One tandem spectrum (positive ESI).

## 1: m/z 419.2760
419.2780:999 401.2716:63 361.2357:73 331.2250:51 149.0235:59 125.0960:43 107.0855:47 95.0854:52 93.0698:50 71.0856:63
Likely formula C23H40O5 ([M+Na]+, ion C23H40NaO5+). This scan alone may not settle the call. Retention time: 319 s.
Ranked candidates for C23H40O5 [M+Na]+: CC1CCC2C3(C)COC(C)(C)OC3CCC2(C)C12CCC(CO)(CCO)O2, p=0.16; CC(C)C12CCC3C4(C)CCCC(C)(CO)C4C(CO)C3(O)C1OC(C)(C)O2, p=0.04; CC1(C)OCC(C2(C)CCC3C4(C)CCCC(C)(C)C4C(O)C(O)C3(C)O2)O1, p=0.04; none of these, p=0.76
Assigned peaks: 419.2780 precursor; 361.2357 C20H34NaO4+ (loss of C3H6O); 331.2250 C19H32NaO3+ (loss of C4H8O2); 149.0235 C8H5O3+; 125.0960 C8H13O+; 107.0855 C8H11+; 95.0854 C7H11+; 93.0698 C7H9+; 71.0856 C5H11+

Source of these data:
Source given for the study: built environment
Acquired on: Q Exactive
Preparation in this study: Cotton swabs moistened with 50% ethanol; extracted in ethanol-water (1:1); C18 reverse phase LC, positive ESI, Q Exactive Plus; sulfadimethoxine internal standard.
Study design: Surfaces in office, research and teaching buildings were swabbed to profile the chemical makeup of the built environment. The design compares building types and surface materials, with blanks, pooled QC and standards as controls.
Setting: office building
Extract: 50% ethanol
Surface location: elevator_DoorClose
Material: plastic surface swab
Method: C18 positive ESI Q Exactive Plus
Title: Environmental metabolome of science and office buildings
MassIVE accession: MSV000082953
